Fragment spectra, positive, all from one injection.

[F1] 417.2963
<10% | 121.0664 135.1205 261.0393 285.2641 312.2652 322.2328
>10% | 99.0577 105.0708 106.0496 [C3H8NO3+] 110.0725 116.0341 [C4H6NO3+] 121.0999 123.1163 [C9H15+] 133.0638 [C9H9O+] 145.0595 149.1291 [C6H17N2O2+] 156.0778 163.0678 219.2101 [C16H27+] 237.2214 [C16H29O+] 238.2264 266.2471 [C17H32NO+]
ID: Ion C21H41N2O6+, likely [M+H]+ of C21H40N2O6; structure open. Likely class: Carboxylic acids and derivatives. Estimated probability 0.89. It comes off at 376 s.
Possible structures for C21H40N2O6 [M+H]+ (probability): 0.18 CCCCCCCCCCCCCC(O)CC(=O)NCC(=O)NC(CO)C(=O)O (in silico); 0.04 CC(C)CCCCCCCCCCC(O)CC(=O)NCC(=O)NC(CO)C(=O)O (in silico); 0.78 other

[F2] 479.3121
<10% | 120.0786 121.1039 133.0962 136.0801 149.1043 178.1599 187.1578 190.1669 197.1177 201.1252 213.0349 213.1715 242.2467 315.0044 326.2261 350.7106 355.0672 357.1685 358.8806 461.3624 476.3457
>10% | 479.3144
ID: Tentative composition C29H44NaO4+. A better scan would help confirm this. It comes off at 383 s.

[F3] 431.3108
<10% | 115.0760 [C6H11O2+] 122.1025 145.1008 [C11H13+] 149.1300 163.1505 280.2943 281.2635 298.2745 [C18H36NO2+] 326.2696 [C19H36NO3+] 328.1513 395.2914
>10% | 106.0499 [C3H8NO3+] 111.1164 [C8H15+] 116.0341 [C4H6NO3+] 121.1000 [C9H13+] 145.0606 [C5H9N2O3+] 146.0610 163.0675 210.1876 233.2254 [C17H29+] 251.2345 280.2630 [C18H34NO+]
ID: Tentatively N-3-hydroxy-13-methyl-hexadecanoyl glycyl-serine, CC(C)CCCCCCCCCCCC(O)CC(=O)NCC(=O)NC(CO)C(=O)O or a related isomer (C22H42N2O6, [M+H]+). Likely class: Carboxylic acids and derivatives. Estimated probability 0.62. It comes off at 392 s.
Possible structures for C22H42N2O6 [M+H]+ (probability): 0.62 N-3-hydroxy-13-methyl-hexadecanoyl glycyl-serine, CC(C)CCCCCCCCCCCC(O)CC(=O)NCC(=O)NC(CO)C(=O)O; 0.04 CCCCCCCCCCCCCCC(O)CC(=O)NCC(=O)NC(CO)C(=O)O (in silico); 0.34 other

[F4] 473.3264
>10% | 107.0841 135.1160 [C10H15+] 145.1001 [C11H13+] 147.1167 [C11H15+] 149.0955 [C10H13O+] 159.1161 [C12H15+] 161.1341 171.1154 173.1328 [C13H17+] 177.1640 [C13H21+] 185.1328 [C14H17+] 187.1470 [C14H19+] 191.1440 199.1473 [C15H19+] 201.1637 [C15H21+] 205.1578 [C14H21O+] 231.1389 233.1565 245.1527 [C16H21O2+] 391.2998 [C28H39O+ (loss of CH6O4)] 427.3199 [C28H43O3+ (loss of CH2O2)] 437.3038 [C29H41O3+ (loss of 2 H2O)]
ID: Ion C29H45O5+, likely [M+H]+ of C29H44O5; structure open. Estimated probability 0.87. It comes off at 335 s.

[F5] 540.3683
<10% | 249.1324 257.1880 297.2216 [C21H29O+]
>10% | 120.0805 [C8H10N+ phenylalanine immonium] 161.1334 166.0859 [C9H12NO2+ from *NC(Cc1ccccc1)C(=O)O] 173.1305 175.1468 185.1308 197.1313 [C15H17+] 199.1435 201.1621 211.1461 213.1615 215.1790 [C16H23+] 229.1585 [C16H21O+] 321.2566 [C24H33+] 322.2632 339.2669 [C24H35O+] 504.3485 505.3508 506.3540
ID: Likely Phe-DCA, CC(CCC(=O)NC(Cc1ccccc1)C(=O)O)C1CCC2C3CCC4CC(O)CCC4(C)C3CC(O)C12C (C33H49NO5, [M+H]+). Likely class: Steroids and steroid derivatives. Estimated probability 0.71. It comes off at 377 s.
Possible structures for C33H49NO5 [M+H]+ (probability): 0.71 Phe-DCA, CC(CCC(=O)NC(Cc1ccccc1)C(=O)O)C1CCC2C3CCC4CC(O)CCC4(C)C3CC(O)C12C; 0.04 Phenylalanine conjugated chenodeoxycholic acid, CC(CCC(=O)NC(Cc1ccccc1)C(=O)O)C1CCC2C3C(O)CC4CC(O)CCC4(C)C3CCC12C; 0.25 other

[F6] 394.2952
<10% | 94.0725 97.0490 102.0620 109.9990 115.0953 129.0735 151.1542 180.0804 [C13H10N+] 183.1018 [C10H15O3+] 188.1140 211.0517 215.1469 250.0053 262.1212 321.8174 337.0851 351.3043 357.2026 392.2734
>10% | 96.0450 [C5H6NO+] 116.0678 394.2931 [precursor]
ID: Tentative composition C23H40NO4+. Estimated probability 0.65. It comes off at 354 s.

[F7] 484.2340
<10% | 177.0768 182.0950 183.1026 184.0866 [C11H10N3+] 185.0896 197.1175 213.1029
>10% | 210.0907 [C14H12NO+] 211.0972 [C12H11N4+] 212.1007
ID: Tentatively CN(C(=O)Oc1cccc(-c2ccc(N3CCOCC3)cc2)c1)C1(c2ccnc(C#N)n2)CCCC1 or a related isomer (C28H29N5O3, [M+H]+). Estimated probability 0.51. It comes off at 346 s.

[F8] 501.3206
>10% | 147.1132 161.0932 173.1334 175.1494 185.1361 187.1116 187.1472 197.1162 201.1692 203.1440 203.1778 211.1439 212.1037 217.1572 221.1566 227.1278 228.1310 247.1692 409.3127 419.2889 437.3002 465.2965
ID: The ion is C30H45O6+. It comes off at 341 s.

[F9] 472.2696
>10% | 105.0698 [C8H9+] 119.0844 [C9H11+] 131.0855 [C10H11+] 133.1001 [C10H13+] 145.1004 [C11H13+] 147.1158 [C11H15+] 149.1328 [C11H17+] 159.1170 [C12H15+] 161.1322 [C12H17+] 163.1474 [C12H19+] 171.1166 [C13H15+] 173.1323 [C13H17+] 175.1468 185.1315 [C14H17+] 187.1484 [C14H19+] 193.1597 197.1181 198.1196 201.1637 [C15H21+] 203.1421 [C14H19O+] 245.1536 [C16H21O2+] 437.3046
ID: Tentative composition C27H38NO6+. A better scan would help confirm this. Estimated probability 0.77. It comes off at 340 s.
Possible structures for C27H34O6 [M+NH4]+ (probability): 0.17 C=C1CCC2C(C)(CO)C(O)CCC2(C)C1CC=C1C(=O)OCC1OC(=O)c1ccccc1; 0.83 other

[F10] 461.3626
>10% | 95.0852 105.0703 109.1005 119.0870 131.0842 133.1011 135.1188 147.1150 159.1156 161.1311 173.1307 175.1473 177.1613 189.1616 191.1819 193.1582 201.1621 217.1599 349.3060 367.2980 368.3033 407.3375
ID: Tentative composition C29H49O4+. Another ion of the same compound would help confirm this. It comes off at 369 s.

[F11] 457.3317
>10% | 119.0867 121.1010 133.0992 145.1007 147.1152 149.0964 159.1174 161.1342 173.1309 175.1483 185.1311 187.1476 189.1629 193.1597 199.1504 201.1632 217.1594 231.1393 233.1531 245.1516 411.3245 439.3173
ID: The ion is C29H45O4+. A better scan would help confirm this. It comes off at 383 s.

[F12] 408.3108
<10% | 119.0840 145.1022 157.0981 159.1182 175.1489 185.1288 285.2206 373.2763
>10% | 135.1152 147.1189 161.1323 [C12H17+] 199.1473 [C15H19+] 213.1653 215.1775 227.1786 229.1577 319.2399 337.2511 [C24H33O+ (loss of H9NO3)] 338.2540 355.2617 [C24H35O2+ (loss of 2 H2O + NH3)] 356.2684 357.2776
ID: Tentatively 7alpha-hydroxy-3-oxo-5beta-cholan-24-oate, CC(CCC(=O)O)C1CCC2C3C(O)CC4CC(=O)CCC4(C)C3CCC12C or a related isomer (C24H38O4, [M+NH4]+). Likely class: Steroids and steroid derivatives. A better scan would help confirm this. Estimated probability 0.64. It comes off at 360 s.
Possible structures for C24H38O4 [M+NH4]+ (probability): 0.30 Apocholic acid, CC(CCC(=O)O)C1CCC2=C3CCC4CC(O)CCC4(C)C3CC(O)C21C; 0.10 7alpha-hydroxy-3-oxo-5beta-cholan-24-oate, CC(CCC(=O)O)C1CCC2C3C(O)CC4CC(=O)CCC4(C)C3CCC12C; 0.60 other

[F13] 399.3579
<10% | 239.2395 298.3027
>10% | 296.2942 [C19H38NO+] 297.2982
ID: Likely pendecamaine, CCCCCCCCCCCCCCCC(=O)NCCC[N+](C)(C)CC(=O)[O-] or a close isomer (C23H46N2O3, [M+H]+). Estimated probability 0.80. It comes off at 389 s.
Possible structures for C23H46N2O3 [M+H]+ (probability): 0.80 pendecamaine, CCCCCCCCCCCCCCCC(=O)NCCC[N+](C)(C)CC(=O)[O-]; 0.20 other

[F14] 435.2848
<10% | 97.1021 109.1032 173.1350 177.1274 [C12H17O+] 189.1188 211.1410 215.1781 216.1796 229.1965 238.1795 [C14H24NO2+] 401.3163
>10% | 121.0395 [C6H5N2O+] 139.0505 [C6H7N2O2+] 140.0541 185.1331 [C14H17+] 304.2278 [C19H30NO2+] 321.2555 339.2712 340.2704 400.3226 417.2714 435.2831 [precursor]
ID: Tentative composition C24H39N2O5+. Estimated probability 0.80. It comes off at 320 s.

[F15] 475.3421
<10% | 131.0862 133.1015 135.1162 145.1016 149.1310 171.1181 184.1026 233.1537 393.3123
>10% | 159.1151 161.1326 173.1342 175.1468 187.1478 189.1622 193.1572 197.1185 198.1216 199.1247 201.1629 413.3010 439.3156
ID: Ion C29H47O5+, likely [M+H]+ of C29H46O5; structure open. It comes off at 343 s.

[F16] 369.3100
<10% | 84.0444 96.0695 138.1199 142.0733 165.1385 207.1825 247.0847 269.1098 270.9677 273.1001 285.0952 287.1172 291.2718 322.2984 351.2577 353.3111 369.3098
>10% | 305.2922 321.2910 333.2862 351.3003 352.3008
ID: Tentative composition C21H41N2O3+. A better scan would help confirm this. It comes off at 354 s.

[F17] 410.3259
<10% | 107.0862 [C8H11+] 121.1001 [C9H13+] 133.1004 [C10H13+] 135.1161 [C10H15+] 149.1310 175.1481 [C13H19+] 201.1634 [C15H21+] 235.1676 261.1850 275.2007 321.2553 339.2661
>10% | 147.1160 [C11H15+] 161.1324 [C12H17+] 195.1387 215.1782 [C16H23+] 221.1538 [C14H21O2+] 247.1681 337.2505 355.2628 357.2779 [C24H37O2+ (loss of 2 H2O + NH3)] 358.2819
ID: Likely ChenoDeoxyCholic acid, CC(CCC(=O)O)C1CCC2C3C(O)CC4CC(O)CCC4(C)C3CCC12C or a close isomer (C24H40O4, [M+NH4]+). Estimated probability 0.81. It comes off at 358 s.
Possible structures for C24H40O4 [M+NH4]+ (probability): 0.30 Deoxycholic acid, CC(CCC(=O)O)C1CCC2C3CCC4CC(O)CCC4(C)C3CC(O)C12C; 0.09 ChenoDeoxyCholic acid, CC(CCC(=O)O)C1CCC2C3C(O)CC4CC(O)CCC4(C)C3CCC12C; 0.09 Hyodeoxycholic acid, CC(CCC(=O)O)C1CCC2C3CC(O)C4CC(O)CCC4(C)C3CCC12C; 0.05 CC(CCC(=O)O)C1CCC2C3CCC4CC(O)CCC4(C)C3C(O)CC12C; 0.47 other

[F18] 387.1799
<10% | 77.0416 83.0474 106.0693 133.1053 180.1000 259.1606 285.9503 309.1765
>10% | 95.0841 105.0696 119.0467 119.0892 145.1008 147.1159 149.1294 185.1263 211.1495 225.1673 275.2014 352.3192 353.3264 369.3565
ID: [M+H]+ of C22H26O6; best candidate, uncertain: Cc1ccc(C2OC3COC(c4ccc(C)cc4)OC3C(C(O)CO)O2)cc1. It comes off at 328 s.

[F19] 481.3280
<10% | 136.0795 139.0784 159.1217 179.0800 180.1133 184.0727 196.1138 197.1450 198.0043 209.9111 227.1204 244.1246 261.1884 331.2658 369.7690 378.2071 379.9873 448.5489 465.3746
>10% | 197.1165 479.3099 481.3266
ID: The ion is C29H46NaO4+. Another ion of the same compound would help confirm this. It comes off at 382 s.

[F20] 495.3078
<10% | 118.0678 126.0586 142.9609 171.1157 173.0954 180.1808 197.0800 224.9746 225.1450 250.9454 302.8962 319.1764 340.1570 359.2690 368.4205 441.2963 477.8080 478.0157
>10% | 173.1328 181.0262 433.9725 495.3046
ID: The ion is C29H44NaO5+. Another ion of the same compound would help confirm this. It comes off at 366 s.

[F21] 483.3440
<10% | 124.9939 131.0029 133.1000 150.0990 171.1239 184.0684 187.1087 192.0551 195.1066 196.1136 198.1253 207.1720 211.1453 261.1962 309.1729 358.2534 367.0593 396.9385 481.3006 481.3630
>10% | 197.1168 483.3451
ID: Tentative composition C29H48NaO4+. It comes off at 368 s.

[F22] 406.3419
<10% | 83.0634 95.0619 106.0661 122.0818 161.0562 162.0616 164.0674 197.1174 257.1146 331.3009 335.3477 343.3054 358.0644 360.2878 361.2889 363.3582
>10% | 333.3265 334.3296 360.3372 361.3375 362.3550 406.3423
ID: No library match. Ranked ion formulas (unconfirmed): C24H44N3O2+, score 0.57. If right, neutral C24H43N3O2, [M+H]+. Assuming C24H44N3O2+: fragment formulas: 360.3372 C23H42N3+, 360.2878 C23H38NO2+, 333.3265 C22H41N2+. Losses from the precursor: CH2O2 to 360.3372. It comes off at 365 s.

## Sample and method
Source: Mus musculus
MS platform: impact
Run details: method: C18 RP-UHPLC, Bruker Maxis Impact, positive ESI; health: healthy; extract: methanol-water (1:1); material: caecum tissue
Title: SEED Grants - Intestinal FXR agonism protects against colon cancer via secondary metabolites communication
